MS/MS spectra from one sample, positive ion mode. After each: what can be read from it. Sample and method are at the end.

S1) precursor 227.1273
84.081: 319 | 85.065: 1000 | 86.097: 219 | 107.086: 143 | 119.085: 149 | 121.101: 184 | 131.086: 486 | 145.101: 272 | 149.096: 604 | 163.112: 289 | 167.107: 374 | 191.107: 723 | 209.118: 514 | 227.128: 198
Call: Precursor loses H2O to 209.118, 2 H2O to 191.107, C2H4O2 to 167.107, CH2O2 + H2O to 163.112. Fragments with one fitting formula: 121.101 C9H13+, 119.085 C9H11+, 107.086 C8H11+, 86.097 C5H12N+, 84.081 C5H10N+. Often a marker: 86.097 (leucine or isoleucine immonium), 84.081 (lysine or pipecolate immonium); isomers are possible. Formula: undetermined. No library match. Eluted at 1.9 min.

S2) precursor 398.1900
70.065: 1000 <C4H8N+> | 72.081: 580 <C4H10N+> | 84.045: 273 <C4H6NO+> | 84.081: 554 <C5H10N+> | 86.096: 912 <C5H12N+> | 110.071: 318 <C5H8N3+> | 120.081: 182 <C8H10N+> | 129.103: 215 <C6H13N2O+> | 130.086: 169 <C6H12NO2+> | 136.076: 494 <C8H10NO+> | 156.077: 212 <C6H10N3O2+> | 183.149: 268 <C10H19N2O+> | 197.128: 193 <C10H17N2O2+> | 398.191: 733 <C18H28N3O7+ precursor>
Call: Ion formula probably C18H28N3O7+. Eluted at 1.8 min.

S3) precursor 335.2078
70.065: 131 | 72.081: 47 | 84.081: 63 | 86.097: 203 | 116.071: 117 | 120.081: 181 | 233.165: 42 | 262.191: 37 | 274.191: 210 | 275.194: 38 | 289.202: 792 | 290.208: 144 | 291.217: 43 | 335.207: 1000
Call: Precursor loses CH2O2 to 289.202. Candidate ion formulas, none certain: C17H27N4O3+ 0.55. If right, neutral C17H26N4O3, [M+H]+. If C17H27N4O3+: fragments: 291.217 C16H27N4O+, 289.202 C16H25N4O+, 274.191 C16H24N3O+, 262.191 C15H24N3O+, 233.165 C14H21N2O+, 120.081 C8H10N+, 116.071 C5H10NO2+, 86.097 C5H12N+, 84.081 C5H10N+, 72.081 C4H10N+, 70.065 C4H8N+. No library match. Eluted at 1.9 min.

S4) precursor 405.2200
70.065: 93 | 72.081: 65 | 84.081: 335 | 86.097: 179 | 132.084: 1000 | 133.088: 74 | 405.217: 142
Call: Fragments with one fitting formula: 86.097 C5H12N+, 84.081 C5H10N+, 72.081 C4H10N+, 70.065 C4H8N+. Often a marker: 86.097 (leucine or isoleucine immonium), 84.081 (lysine or pipecolate immonium); isomers are possible. Candidate ion formulas, none certain: C22H33N2O3S+ 0.20. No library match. Eluted at 1.9 min.

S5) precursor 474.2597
70.065: 117 <C4H8N+> | 72.081: 609 <C4H10N+> | 84.045: 128 <C4H6NO+> | 84.081: 68 <C5H10N+> | 86.097: 299 <C5H12N+> | 123.044: 85 <C7H7O2+> | 165.055: 102 <C9H9O3+> | 221.129: 184 <C12H17N2O2+> | 222.113: 1000 <C12H16NO3+> | 223.116: 141 | 236.128: 79 <C13H18NO3+> | 292.202: 70 <C16H26N3O2+> | 293.183: 74 | 474.260: 597 <C25H36N3O6+ precursor>
Call: [M+H]+ of C25H35N3O6; a weak lead is NCCCCN(CCCNC(=O)CCc1ccc(O)c(O)c1)C(=O)CCc1ccc(O)c(O)c1 or something close to it. Likely class: Phenols. Eluted at 2.0 min.
Possible structures for C25H35N3O6 [M+H]+ (probability): NCCCCN(CCCNC(=O)CCc1ccc(O)c(O)c1)C(=O)CCc1ccc(O)c(O)c1 31%; Di-dihydrocaffeoyl spermidine, O=C(CCc1ccc(O)c(O)c1)NCCCCNCCCNC(=O)CCc1ccc(O)c(O)c1 14%; NCCCN(CCCCNC(=O)CCc1ccc(O)c(O)c1)C(=O)CCc1ccc(O)c(O)c1 7%; NCCCNCCCCN(C(=O)CCc1ccc(O)c(O)c1)C(=O)CCc1ccc(O)c(O)c1 6%; other 42%

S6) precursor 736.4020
84.081: 284 <C5H10N+> | 86.097: 596 <C5H12N+> | 120.081: 472 <C8H10N+> | 129.102: 400 <C6H13N2O+> | 130.086: 194 <C6H12NO2+> | 147.112: 223 <C6H15N2O2+> | 175.087: 158 <C10H11N2O+> | 217.097: 200 <C12H13N2O2+> | 234.124: 1000 <C12H16N3O2+> | 262.118: 430 <C13H16N3O3+> | 291.166: 245 | 362.203: 268 | 375.201: 273 | 736.391: 224 <C33H54N9O10+ precursor>
Call: Ion C33H54N9O10+, likely [M+H]+ of C33H53N9O10; structure open. Eluted at 1.9 min.
Possible structures for C33H53N9O10 [M+H]+ (probability): CC(C)CC(NC(=O)C(Cc1ccccc1)NC(=O)C(N)CC(N)=O)C(=O)NC(C)C(=O)NCC(=O)NC(CO)C(=O)NC(CCCCN)C(=O)O (in silico) 16%; other 84%

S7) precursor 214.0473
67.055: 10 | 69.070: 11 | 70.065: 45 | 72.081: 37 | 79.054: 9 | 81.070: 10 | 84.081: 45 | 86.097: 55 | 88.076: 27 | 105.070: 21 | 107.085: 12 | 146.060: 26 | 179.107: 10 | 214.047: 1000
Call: Ion formula probably C10H9NNaO3+. Eluted at 2.1 min.

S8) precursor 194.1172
58.066: 166 <C3H8N+> | 59.050: 87 <C3H7O+> | 91.054: 119 <C7H7+> | 105.070: 88 <C8H9+ loss of C3H7NO2> | 107.049: 48 <C7H7O+ loss of C4H9NO> | 131.085: 70 <C10H11+ loss of CH5NO2> | 133.101: 677 <C10H13+ loss of CH3NO2> | 134.105: 107 | 135.044: 477 <C8H7O2+ loss of C3H9N> | 136.047: 37 | 147.117: 56 | 149.096: 91 <C10H13O+ loss of CH3NO> | 175.112: 47 | 194.117: 1000 <C11H16NO2+ precursor>
Call: Ion C11H16NO2+, likely [M+H]+ of C11H15NO2; structure open. Eluted at 2.0 min.
Possible structures for C11H15NO2 [M+H]+ (probability): 2-oxa-4-azatetracyclo[6.3.1.16,10.01,5]tridecan-3-one, O=C1NC2C3CC4CC(C3)CC2(C4)O1 6%; 4-(2-amino-2-methylpropyl)benzoic acid, CC(C)(N)Cc1ccc(C(=O)O)cc1 5%; other 89%

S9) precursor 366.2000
70.065: 225 <C4H8N+> | 72.081: 658 <C4H10N+> | 74.060: 189 <C3H8NO+> | 84.081: 292 <C5H10N+> | 86.097: 1000 <C5H12N+> | 110.071: 280 <C5H8N3+> | 120.081: 362 <C8H10N+> | 128.107: 176 <C7H14NO+> | 129.102: 191 <C6H13N2O+> | 136.076: 217 <C8H10NO+> | 147.113: 144 <C6H15N2O2+> | 166.086: 165 <C9H12NO2+> | 173.129: 278 <C8H17N2O2+> | 201.123: 310 <C9H17N2O3+>
Call: [M+H]+ of C18H27N3O5; a weak lead is Ser-Ile-Phe, CCC(C)C(NC(=O)C(N)CO)C(=O)NC(Cc1ccccc1)C(=O)O or something close to it. Likely class: Polypeptides. Eluted at 2.1 min.

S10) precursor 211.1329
71.049: 137 <C4H7O+> | 91.054: 197 <C7H7+> | 93.070: 115 <C7H9+> | 94.065: 578 | 105.070: 141 <C8H9+> | 119.060: 710 | 133.101: 1000 <C10H13+ loss of C2H6O3> | 147.117: 254 <C11H15+ loss of CH2O2 + H2O> | 151.112: 421 <C10H15O+ loss of C2H4O2> | 155.070: 136 <C8H11O3+ loss of C4H8> | 175.112: 189 <C12H15O+ loss of 2 H2O> | 193.122: 301 <C12H17O2+ loss of H2O> | 195.092: 302 | 211.131: 210 <C12H19O3+ precursor>
Call: [M+H]+ of C12H18O3; best candidate, uncertain: Jasmonic acid, CCC=CCC1C(=O)CCC1CC(=O)O. Eluted at 2.1 min.
Possible structures for C12H18O3 [M+H]+ (probability): Jasmonic acid, CCC=CCC1C(=O)CCC1CC(=O)O 62%; other 38%

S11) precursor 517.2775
70.065: 675 <C4H8N+> | 72.081: 570 <C4H10N+> | 84.045: 130 <C4H6NO+> | 84.081: 207 <C5H10N+> | 86.097: 1000 <C5H12N+> | 110.071: 244 <C5H8N3+> | 120.081: 237 <C8H10N+> | 129.102: 156 <C6H13N2O+> | 136.076: 144 <C8H10NO+> | 143.118: 133 <C7H15N2O+> | 171.113: 178 <C8H15N2O2+> | 201.087: 122 <C8H13N2O4+> | 230.114: 180 | 517.278: 998 <C28H38N4NaO4+ precursor>
Call: Ion formula probably C28H38N4NaO4+. This ion alone may not settle the call. Eluted at 2.1 min.

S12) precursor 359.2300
70.065: 91 <C4H8N+> | 72.081: 304 <C4H10N+> | 84.044: 77 <C4H6NO+> | 84.081: 70 <C5H10N+> | 86.097: 1000 <C5H12N+> | 87.100: 59 | 118.086: 235 <C5H12NO2+> | 131.118: 127 <C6H15N2O+> | 197.129: 122 <C10H17N2O2+> | 215.139: 163 <C10H19N2O3+> | 225.124: 82 <C11H17N2O3+> | 228.134: 124 <C10H18N3O3+> | 229.118: 81 <C10H17N2O4+> | 242.150: 191 <C11H20N3O3+>
Call: [M+H]+ of C16H30N4O5; a weak lead is Ile-Gln-Val, CCC(C)C(N)C(=O)NC(CCC(N)=O)C(=O)NC(C(=O)O)C(C)C or something close to it. Likely class: Carboxylic acids and derivatives. Eluted at 1.9 min.
Possible structures for C16H30N4O5 [M+H]+ (probability): Ile-Gln-Val, CCC(C)C(N)C(=O)NC(CCC(N)=O)C(=O)NC(C(=O)O)C(C)C 38%; Leu-Gln-Val, CC(C)CC(N)C(=O)NC(CCC(N)=O)C(=O)NC(C(=O)O)C(C)C 11%; other 51%

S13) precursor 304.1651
70.065: 300 <C4H8N+> | 72.081: 1000 <C4H10N+> | 84.081: 411 <C5H10N+> | 86.097: 531 <C5H12N+> | 118.050: 416 <C4H8NO3+> | 120.081: 397 <C8H10N+> | 144.081: 323 <C10H10N+> | 159.092: 724 <C10H11N2+> | 188.071: 969 <C11H10NO2+> | 197.044: 441 | 205.097: 569 <C11H13N2O2+ loss of C5H9NO> | 269.175: 629 | 287.092: 253 | 287.138: 479 <C16H19N2O3+ loss of NH3>
Call: [M+H]+ of C16H21N3O3; a weak lead is Val-trp, CC(C)C(N)C(=O)NC(Cc1c[nH]c2ccccc12)C(=O)O or something close to it. Eluted at 2.0 min.

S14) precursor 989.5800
100.076: 47 <C5H10NO+> | 112.112: 52 <C7H14N+> | 452.254: 55 | 466.270: 114 | 495.296: 1000 | 496.300: 251
Call: Ion formula probably C56H77N8O8+. Eluted at 2.1 min.

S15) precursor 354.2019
70.065: 195 <C4H8N+> | 72.081: 216 <C4H10N+> | 84.045: 66 <C4H6NO+> | 84.081: 243 <C5H10N+> | 86.097: 404 <C5H12N+> | 110.072: 86 <C5H8N3+> | 120.081: 291 <C8H10N+> | 129.102: 120 <C6H13N2O+> | 130.086: 98 <C6H12NO2+> | 136.076: 90 <C8H10NO+> | 147.113: 86 <C6H15N2O2+> | 308.196: 658 <C14H27N3NaO3+ loss of CH2O2> | 309.202: 104 | 354.202: 1000 <C15H29N3NaO5+ precursor>
Call: Ion C15H29N3NaO5+, likely [M+Na]+ of C15H29N3O5; structure open. This ion alone may not settle the call. Eluted at 1.9 min.

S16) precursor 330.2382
70.065: 72 <C4H8N+> | 72.081: 1000 <C4H10N+> | 84.081: 126 <C5H10N+> | 86.097: 295 <C5H12N+> | 120.081: 56 <C8H10N+> | 171.149: 701 <C9H19N2O+> | 172.153: 76 | 185.165: 179 <C10H21N2O+> | 199.144: 292 <C10H19N2O2+> | 200.147: 42 | 213.160: 78 <C11H21N2O2+> | 231.170: 57 <C11H23N2O3+ loss of C5H9NO> | 268.097: 58
Call: Ion C16H32N3O4+, likely [M+H]+ of C16H31N3O4; structure open. Eluted at 2.1 min.
Possible structures for C16H31N3O4 [M+H]+ (probability): Val-Val-Leu, CC(C)CC(NC(=O)C(NC(=O)C(N)C(C)C)C(C)C)C(=O)O 29%; Val-Val-Ile, CCC(C)C(NC(=O)C(NC(=O)C(N)C(C)C)C(C)C)C(=O)O 18%; other 53%

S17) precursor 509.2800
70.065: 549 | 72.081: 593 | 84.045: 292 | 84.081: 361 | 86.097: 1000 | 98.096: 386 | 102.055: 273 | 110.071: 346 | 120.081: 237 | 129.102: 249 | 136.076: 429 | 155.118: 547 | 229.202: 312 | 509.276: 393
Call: Fragments with one fitting formula: 120.081 C8H10N+, 102.055 C4H8NO2+, 98.096 C6H12N+, 86.097 C5H12N+, 84.081 C5H10N+, 84.045 C4H6NO+, 72.081 C4H10N+, 70.065 C4H8N+. Often a marker: 120.081 (phenylalanine immonium), 86.097 (leucine or isoleucine immonium), 84.081 (lysine or pipecolate immonium); isomers are possible. Formula: undetermined. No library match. Eluted at 1.9 min.

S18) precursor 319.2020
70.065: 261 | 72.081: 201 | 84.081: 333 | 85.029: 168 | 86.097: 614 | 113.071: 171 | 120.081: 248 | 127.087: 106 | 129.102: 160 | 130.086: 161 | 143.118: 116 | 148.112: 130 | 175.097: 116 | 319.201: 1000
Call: Fragments with one fitting formula: 148.112 C10H14N+, 120.081 C8H10N+, 113.071 C5H9N2O+, 86.097 C5H12N+, 85.029 C4H5O2+, 84.081 C5H10N+, 72.081 C4H10N+, 70.065 C4H8N+. Often a marker: 120.081 (phenylalanine immonium), 86.097 (leucine or isoleucine immonium), 84.081 (lysine or pipecolate immonium); isomers are possible. Candidate ion formulas, none certain: C18H27N2O3+ 0.32. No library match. Eluted at 1.9 min.

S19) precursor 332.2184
70.065: 133 <C4H8N+> | 72.081: 1000 <C4H10N+> | 74.060: 444 <C3H8NO+> | 84.081: 169 <C5H10N+> | 86.097: 688 <C5H12N+> | 120.081: 114 <C8H10N+> | 123.044: 188 <C7H7O2+> | 128.107: 357 <C7H14NO+> | 132.102: 186 <C6H14NO2+> | 136.076: 155 <C8H10NO+> | 173.129: 666 <C8H17N2O2+> | 187.144: 191 <C9H19N2O2+> | 201.123: 621 <C9H17N2O3+> | 233.150: 454 <C10H21N2O4+ loss of C5H9NO>
Call: Ion C15H30N3O5+, likely [M+H]+ of C15H29N3O5; structure open. Eluted at 2.0 min.
Possible structures for C15H29N3O5 [M+H]+ (probability): Leu-Thr-Val, CC(C)CC(N)C(=O)NC(C(=O)NC(C(=O)O)C(C)C)C(C)O 7%; Val-Thr-Leu, CC(C)CC(NC(=O)C(NC(=O)C(N)C(C)C)C(C)O)C(=O)O 7%; other 86%

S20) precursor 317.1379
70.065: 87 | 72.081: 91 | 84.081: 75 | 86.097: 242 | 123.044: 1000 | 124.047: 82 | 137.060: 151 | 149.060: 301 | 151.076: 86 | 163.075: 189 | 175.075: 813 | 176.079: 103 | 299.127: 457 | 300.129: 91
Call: Precursor loses H2O to 299.127. Fragments with one fitting formula: 86.097 C5H12N+, 84.081 C5H10N+, 72.081 C4H10N+, 70.065 C4H8N+. Often a marker: 86.097 (leucine or isoleucine immonium); isomers are possible. Candidate ion formulas, none certain: C12H22N4O4P+ 0.35. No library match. Eluted at 2.1 min.

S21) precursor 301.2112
70.065: 180 <C4H8N+> | 72.081: 130 <C4H10N+> | 84.081: 583 <C5H10N+> | 86.097: 459 <C5H12N+> | 126.091: 65 <C7H12NO+> | 129.102: 104 <C6H13N2O+> | 130.086: 349 <C6H12NO2+> | 143.118: 62 <C7H15N2O+> | 147.113: 73 <C6H15N2O2+> | 196.170: 631 <C12H22NO+> | 197.173: 76 | 241.191: 210 <C13H25N2O2+ loss of C2H4O2> | 259.201: 144 <C13H27N2O3+ loss of C2H2O> | 301.211: 1000 <C15H29N2O4+ precursor>
Call: Ion C15H29N2O4+, likely [M+H]+ of C15H28N2O4; structure open. Eluted at 2.1 min.
Possible structures for C15H28N2O4 [M+H]+ (probability): CCCCCCC(=O)NCCCCC(NC(C)=O)C(=O)O (in silico) 15%; CCCCCCC(=O)NC(CCCCNC(C)=O)C(=O)O (in silico) 3%; other 82%

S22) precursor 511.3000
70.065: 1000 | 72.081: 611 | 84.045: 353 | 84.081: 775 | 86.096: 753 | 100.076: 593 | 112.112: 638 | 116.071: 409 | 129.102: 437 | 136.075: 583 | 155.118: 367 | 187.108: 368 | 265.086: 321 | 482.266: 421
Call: Fragments with one fitting formula: 116.071 C5H10NO2+, 112.112 C7H14N+, 86.096 C5H12N+, 84.081 C5H10N+, 84.045 C4H6NO+, 72.081 C4H10N+, 70.065 C4H8N+. Often a marker: 86.096 (leucine or isoleucine immonium), 84.081 (lysine or pipecolate immonium), 84.045 (glutamate or glutamine fragment); isomers are possible. Candidate ion formulas, none certain: C26H43N2O8+ 0.10. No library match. Eluted at 1.8 min.

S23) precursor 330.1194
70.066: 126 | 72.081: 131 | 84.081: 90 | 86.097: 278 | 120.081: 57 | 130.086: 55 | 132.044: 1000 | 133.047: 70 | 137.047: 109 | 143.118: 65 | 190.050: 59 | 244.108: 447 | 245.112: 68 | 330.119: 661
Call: Fragments with one fitting formula: 120.081 C8H10N+, 86.097 C5H12N+, 84.081 C5H10N+, 72.081 C4H10N+, 70.066 C4H8N+. Often a marker: 86.097 (leucine or isoleucine immonium); isomers are possible. Formula: undetermined. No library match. Eluted at 1.9 min.

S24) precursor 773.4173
70.065: 117 <C4H8N+> | 72.081: 84 <C4H10N+> | 86.097: 1000 <C5H12N+> | 101.071: 94 <C4H9N2O+> | 131.118: 77 <C6H15N2O+> | 157.133: 89 <C8H17N2O+> | 171.113: 91 <C8H15N2O2+> | 242.150: 356 <C11H20N3O3+> | 243.109: 185 | 244.092: 118 | 261.120: 98 | 269.124: 91 | 382.210: 123 | 400.219: 109
Call: Ion formula probably C32H57N10O12+. Eluted at 2.2 min.

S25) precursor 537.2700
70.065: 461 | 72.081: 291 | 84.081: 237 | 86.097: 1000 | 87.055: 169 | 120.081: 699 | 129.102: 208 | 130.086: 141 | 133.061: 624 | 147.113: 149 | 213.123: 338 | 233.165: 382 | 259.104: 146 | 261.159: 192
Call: Fragments with one fitting formula: 120.081 C8H10N+, 87.055 C3H7N2O+, 86.097 C5H12N+, 84.081 C5H10N+, 72.081 C4H10N+, 70.065 C4H8N+. Often a marker: 120.081 (phenylalanine immonium), 86.097 (leucine or isoleucine immonium), 84.081 (lysine or pipecolate immonium); isomers are possible. Formula: undetermined. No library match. Eluted at 2.0 min.

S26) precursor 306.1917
70.065: 249 <C4H8N+> | 72.081: 271 <C4H10N+> | 84.081: 309 <C5H10N+> | 86.097: 360 <C5H12N+> | 131.085: 213 <C10H11+> | 144.066: 287 <C6H10NO3+> | 149.096: 205 <C10H13O+> | 191.106: 202 <C12H15O2+> | 209.117: 238 <C12H17O3+ loss of C2H11NO3> | 210.149: 306 <C12H20NO2+ loss of C2H8O4> | 228.160: 533 <C12H22NO3+ loss of C2H6O3> | 246.170: 601 <C12H24NO4+ loss of C2H4O2> | 270.170: 188 <C14H24NO4+ loss of 2 H2O> | 306.191: 1000 <C14H28NO6+ precursor>
Call: Ion C14H28NO6+, likely [M+H]+ of C14H27NO6; structure open. Eluted at 1.9 min.

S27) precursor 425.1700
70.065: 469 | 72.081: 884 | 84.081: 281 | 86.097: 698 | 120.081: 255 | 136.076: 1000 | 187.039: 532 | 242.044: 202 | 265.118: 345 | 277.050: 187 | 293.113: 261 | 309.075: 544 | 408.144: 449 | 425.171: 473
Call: Precursor loses NH3 to 408.144. Candidate ion formulas, none certain: C23H25N2O6+ 0.72; C15H29N4O8S+ 0.14. If C23H25N2O6+: fragments: 408.144 C23H22NO6+, 309.075 C18H13O5+, 293.113 C14H17N2O5+, 277.050 C17H9O4+, 265.118 C13H17N2O4+, 242.044 C13H8NO4+, 187.039 C11H7O3+, 136.076 C8H10NO+, 120.081 C8H10N+, 86.097 C5H12N+, 84.081 C5H10N+, 72.081 C4H10N+, 70.065 C4H8N+. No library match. Eluted at 2.1 min.

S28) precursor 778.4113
70.065: 285 <C4H8N+> | 84.081: 214 <C5H10N+> | 86.097: 738 <C5H12N+> | 120.081: 408 <C8H10N+> | 129.102: 336 <C6H13N2O+> | 130.086: 253 <C6H12NO2+> | 147.113: 285 <C6H15N2O2+> | 234.124: 1000 <C12H16N3O2+> | 235.127: 88 | 262.119: 365 <C13H16N3O3+> | 333.176: 167 | 375.204: 85 | 404.213: 95 | 778.410: 78 <C35H56N9O11+ precursor>
Call: Ion C35H56N9O11+, likely [M+H]+ of C35H55N9O11; structure open. Eluted at 2.0 min.

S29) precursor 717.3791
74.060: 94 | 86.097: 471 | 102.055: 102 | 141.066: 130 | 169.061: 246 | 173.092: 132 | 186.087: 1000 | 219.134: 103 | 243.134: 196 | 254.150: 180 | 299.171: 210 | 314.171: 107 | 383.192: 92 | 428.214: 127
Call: Fragments with one fitting formula: 102.055 C4H8NO2+, 86.097 C5H12N+, 74.060 C3H8NO+. Often a marker: 86.097 (leucine or isoleucine immonium); isomers are possible. Formula: undetermined. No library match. Eluted at 2.2 min.

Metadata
Organism: Mus musculus
Acquired on: Q Exactive
Preparation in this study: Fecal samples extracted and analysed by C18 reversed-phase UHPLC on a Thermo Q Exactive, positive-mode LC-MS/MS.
Latitude and longitude as deposited: 42.06 N, 87.67 W
Time: day 4 of sleep disruption
Treatment: sleep disruption
Medium: regular chow diet
Material: feces
Strain: C57BL/6N
Method: C18 RP UHPLC, Q Exactive, positive mode
Study: ONR MouseStudy
Keywords: Sleep Disruption
Accession: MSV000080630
